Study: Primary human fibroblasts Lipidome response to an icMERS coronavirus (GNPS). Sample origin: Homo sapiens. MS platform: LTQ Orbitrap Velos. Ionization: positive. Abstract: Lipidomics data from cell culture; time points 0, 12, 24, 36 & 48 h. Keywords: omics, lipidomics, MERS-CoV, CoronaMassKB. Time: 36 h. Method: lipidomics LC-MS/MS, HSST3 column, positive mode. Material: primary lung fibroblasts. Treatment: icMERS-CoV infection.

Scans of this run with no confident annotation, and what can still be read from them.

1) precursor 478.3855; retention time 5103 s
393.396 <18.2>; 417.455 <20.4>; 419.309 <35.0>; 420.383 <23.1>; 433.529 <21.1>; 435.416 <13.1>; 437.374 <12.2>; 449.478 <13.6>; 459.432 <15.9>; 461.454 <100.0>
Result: Ion formula probably C29H52NO4+. This scan alone may not settle the call.

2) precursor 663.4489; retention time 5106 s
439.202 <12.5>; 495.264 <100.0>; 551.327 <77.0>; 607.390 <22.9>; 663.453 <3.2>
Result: [M+H]+ of C42H63O4P; best candidate, uncertain: Tris(2,4-di-tert-butylphenyl)phosphate, CC(C)(C)c1ccc(OP(=O)(Oc2ccc(C(C)(C)C)cc2C(C)(C)C)Oc2ccc(C(C)(C)C)cc2C(C)(C)C)c(C(C)(C)C)c1. This scan alone may not settle the call. Confidence 0.68.
Structure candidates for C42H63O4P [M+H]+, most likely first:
- Tris(2,4-di-tert-butylphenyl)phosphate, CC(C)(C)c1ccc(OP(=O)(Oc2ccc(C(C)(C)C)cc2C(C)(C)C)Oc2ccc(C(C)(C)C)cc2C(C)(C)C)c(C(C)(C)C)c1 (0.68)
- tris(3,5-ditert-butylphenyl) phosphate, CC(C)(C)c1cc(OP(=O)(Oc2cc(C(C)(C)C)cc(C(C)(C)C)c2)Oc2cc(C(C)(C)C)cc(C(C)(C)C)c2)cc(C(C)(C)C)c1 (0.04)
- other (0.28)
Fragment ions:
- 439.202 C26H32O4P+
- 495.264 C30H40O4P+ (loss of C12H24)
- 551.327 C34H48O4P+ (loss of C8H16)
- 607.390 C38H56O4P+ (loss of C4H8)
- 663.453 precursor

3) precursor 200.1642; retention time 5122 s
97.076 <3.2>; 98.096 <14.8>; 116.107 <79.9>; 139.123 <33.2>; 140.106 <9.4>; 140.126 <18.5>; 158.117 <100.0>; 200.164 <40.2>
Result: Likely formula C11H21NO2 ([M+H]+, ion C11H22NO2+). Confidence 0.74.
Fragment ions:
- 98.096 C6H12N+ (loss of C5H10O2)
- 116.107 C6H14NO+ (loss of C5H8O)
- 140.106 C8H14NO+ (loss of C3H8O)
- 158.117 C8H16NO2+ (loss of C3H6)
- 200.164 precursor

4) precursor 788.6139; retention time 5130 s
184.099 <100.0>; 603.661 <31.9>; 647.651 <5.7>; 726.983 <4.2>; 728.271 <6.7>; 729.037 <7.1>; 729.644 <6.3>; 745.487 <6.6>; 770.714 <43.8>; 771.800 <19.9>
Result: Ion formula probably C44H87NO8P+. Confidence 0.58.

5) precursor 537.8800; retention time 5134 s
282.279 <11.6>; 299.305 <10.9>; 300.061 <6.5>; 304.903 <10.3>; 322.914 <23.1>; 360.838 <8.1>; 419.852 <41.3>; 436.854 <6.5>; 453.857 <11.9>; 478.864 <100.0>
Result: Reads as inorganic or metal-containing ion. Confidence 0.80.

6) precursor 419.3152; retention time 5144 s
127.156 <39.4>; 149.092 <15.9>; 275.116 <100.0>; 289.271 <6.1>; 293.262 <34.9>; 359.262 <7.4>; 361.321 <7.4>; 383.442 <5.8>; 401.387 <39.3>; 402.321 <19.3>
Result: Ion formula probably C26H43O4+. This scan alone may not settle the call. Much of the strong signal is not assigned to this ion.

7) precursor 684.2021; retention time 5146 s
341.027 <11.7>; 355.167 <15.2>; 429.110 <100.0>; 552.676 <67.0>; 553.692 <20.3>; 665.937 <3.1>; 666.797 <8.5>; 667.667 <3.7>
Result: Reads as siloxane background ion. This scan alone may not settle the call. Confidence 0.93.

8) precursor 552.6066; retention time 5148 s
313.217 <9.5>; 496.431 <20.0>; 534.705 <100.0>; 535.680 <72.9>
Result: Ion formula probably C37H78NO+.
